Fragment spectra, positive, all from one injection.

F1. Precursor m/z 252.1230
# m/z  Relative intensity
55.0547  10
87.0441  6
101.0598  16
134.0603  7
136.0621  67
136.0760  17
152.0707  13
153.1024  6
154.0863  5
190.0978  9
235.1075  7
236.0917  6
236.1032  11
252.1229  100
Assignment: Composition C13H18NO4+; not identified further. RT 0.4 min.

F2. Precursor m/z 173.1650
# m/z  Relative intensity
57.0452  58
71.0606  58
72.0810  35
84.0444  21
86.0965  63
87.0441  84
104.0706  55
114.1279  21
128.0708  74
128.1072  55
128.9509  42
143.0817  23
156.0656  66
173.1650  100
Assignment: Composition C9H21N2O+; not identified further. This scan alone may not settle the call. RT 0.3 min.

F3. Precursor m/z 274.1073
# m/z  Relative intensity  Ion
70.0654  2  C4H8N+
72.0810  2  C4H10N+
80.0496  2  C5H6N+
84.0445  3  C4H6NO+
97.0284  8  C5H5O2+
130.0502  12  C5H8NO3+
138.0553  3  C7H8NO2+
142.0500  2  C6H8NO3+
215.0941  30  C13H13NO2+•
216.0975  4
230.1387  2
238.0708  4
258.1339  2
274.1072  100  C15H16NO4+ precursor
Assignment: Ion formula probably C15H16NO4+. This scan alone may not settle the call. Estimated probability 0.80. RT 0.4 min.
Candidates for C15H15NO4 [M+H]+, with the chance of each: Zelandopam, Oc1ccc(C2CNCc3c2ccc(O)c3O)cc1O: 0.18 | not listed: 0.82

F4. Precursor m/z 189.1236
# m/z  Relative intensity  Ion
72.0810  43  C4H10N+
84.0809  100  C5H10N+
101.0598  35  C5H9O2+ loss of C3H8N2O
112.0758  18  C6H10NO+ loss of C2H7NO2
126.0916  57  C7H12NO+ loss of CH5NO2
129.1025  82  C6H13N2O+ loss of C2H4O2
130.0502  17  C5H8NO3+ loss of C3H9N
130.0866  59  C6H12NO2+ loss of C2H5NO
139.0096  15
144.1022  38  C7H14NO2+ loss of CH3NO
166.0074  23
167.0041  32
172.0969  18  C8H14NO3+ loss of NH3
189.1238  31  C8H17N2O3+ precursor
Assignment: Likely N-alpha-acetyllysine, CC(=O)NC(CCCCN)C(=O)O (C8H16N2O3, [M+H]+). Estimated probability 0.78. RT 0.3 min.
Candidates for C8H16N2O3 [M+H]+, with the chance of each: N-alpha-acetyllysine, CC(=O)NC(CCCCN)C(=O)O: 0.78 | not listed: 0.22

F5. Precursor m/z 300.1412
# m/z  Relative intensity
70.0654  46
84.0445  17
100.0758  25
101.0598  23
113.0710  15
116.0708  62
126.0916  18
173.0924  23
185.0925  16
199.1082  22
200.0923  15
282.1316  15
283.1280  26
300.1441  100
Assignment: Mass differences fit H2O to 282.1316. Fragments with one fitting formula: 126.0916 C7H12NO+, 116.0708 C5H10NO2+, 113.0710 C5H9N2O+, 101.0598 C5H9O2+, 100.0758 C5H10NO+, 84.0445 C4H6NO+, 70.0654 C4H8N+. Often a marker: 84.0445 (glutamate or glutamine fragment), 70.0654 (proline immonium); isomers are possible. No formula scored well. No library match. RT 0.4 min.

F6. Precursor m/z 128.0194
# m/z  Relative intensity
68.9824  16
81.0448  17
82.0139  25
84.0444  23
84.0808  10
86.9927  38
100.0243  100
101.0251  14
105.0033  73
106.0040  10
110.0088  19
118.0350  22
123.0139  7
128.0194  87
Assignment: Likely magnesium adduct ion: MgC3H6NO3+. Estimated probability 0.73. RT 0.2 min.

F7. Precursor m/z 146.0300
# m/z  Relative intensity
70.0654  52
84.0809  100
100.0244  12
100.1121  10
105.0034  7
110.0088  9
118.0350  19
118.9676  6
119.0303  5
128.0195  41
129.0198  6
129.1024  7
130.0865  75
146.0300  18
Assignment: Likely magnesium adduct ion: MgC3H8NO4+. Estimated probability 0.67. RT 0.2 min.

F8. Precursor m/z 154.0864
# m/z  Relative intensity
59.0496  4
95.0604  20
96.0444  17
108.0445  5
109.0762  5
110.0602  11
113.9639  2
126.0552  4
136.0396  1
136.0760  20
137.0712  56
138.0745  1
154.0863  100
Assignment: Ion formula probably C8H12NO2+. RT 0.3 min.

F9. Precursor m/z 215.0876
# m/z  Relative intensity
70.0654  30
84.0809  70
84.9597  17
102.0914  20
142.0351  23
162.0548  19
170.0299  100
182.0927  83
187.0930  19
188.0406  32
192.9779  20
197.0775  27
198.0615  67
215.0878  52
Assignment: Mass differences fit NH3 to 198.0615, H2O to 197.0775, CO to 187.0930, C2H7N to 170.0299. No formula scored well. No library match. RT 0.2 min.

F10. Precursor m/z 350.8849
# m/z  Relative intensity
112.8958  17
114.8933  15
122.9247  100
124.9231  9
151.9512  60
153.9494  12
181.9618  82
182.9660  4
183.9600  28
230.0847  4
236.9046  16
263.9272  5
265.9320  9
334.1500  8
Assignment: Reads as inorganic or metal-containing ion. Estimated probability 0.80. RT 0.2 min.

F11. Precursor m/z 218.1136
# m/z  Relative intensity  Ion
55.0547  17  C4H7+
72.0810  18  C4H10N+
74.0602  33  C3H8NO+
86.0601  16  C4H8NO+
86.0964  30  C5H12N+
87.0441  31  C4H7O2+
90.0549  23  C3H8NO2+
100.0757  17  C5H10NO+
101.0597  69  C5H9O2+
104.0706  19  C4H10NO2+
118.0863  26  C5H12NO2+
148.0619  100
182.1178  31
218.1134  78  C8H16N3O4+ precursor
Assignment: Ion formula probably C8H16N3O4+. Another ion of the same compound would help confirm this. Estimated probability 0.75. RT 0.4 min.

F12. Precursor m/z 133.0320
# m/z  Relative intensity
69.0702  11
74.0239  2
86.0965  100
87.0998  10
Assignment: Fragments with one fitting formula: 69.0702 C5H9+. No formula scored well. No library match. RT 0.3 min.

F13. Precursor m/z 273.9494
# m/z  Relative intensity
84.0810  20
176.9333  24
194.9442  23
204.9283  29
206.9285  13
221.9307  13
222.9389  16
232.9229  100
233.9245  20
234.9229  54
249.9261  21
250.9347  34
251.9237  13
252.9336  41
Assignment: Reads as inorganic or metal-containing ion. Estimated probability 0.80. RT 0.2 min.

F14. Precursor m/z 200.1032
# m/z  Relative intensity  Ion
70.0654  7  C4H8N+
87.0441  18  C4H7O2+
112.0758  8  C6H10NO+ loss of C2H4N2O2
114.0663  38  C4H8N3O+ loss of C4H6O2
126.0551  6  C6H8NO2+ loss of C2H6N2O
127.0504  31  C5H7N2O2+ loss of C3H7NO
154.0975  38  C7H12N3O+ loss of CH2O2
154.1227  43
156.0647  12  C7H10NO3+ loss of CH4N2
171.0877  21
173.1286  6
181.0721  14
182.0927  49  C8H12N3O2+ loss of H2O
200.1033  100  C8H14N3O3+ precursor
Assignment: Ion formula probably C8H14N3O3+. Estimated probability 0.77. RT 0.3 min.

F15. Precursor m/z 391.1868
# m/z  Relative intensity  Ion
55.0547  2
57.0704  11  C4H9+
71.0858  14  C5H11+
86.0965  8  C5H12N+
96.0444  13  C5H6NO+
101.0598  7  C5H9O2+
132.1022  10  C6H14NO2+
149.0235  100  C8H5O3+
150.0267  6
167.0341  10  C8H7O4+
196.0973  90  C10H14NO3+
197.1007  11
Assignment: Ion formula probably C20H27N2O6+. Estimated probability 0.51. RT 0.4 min.
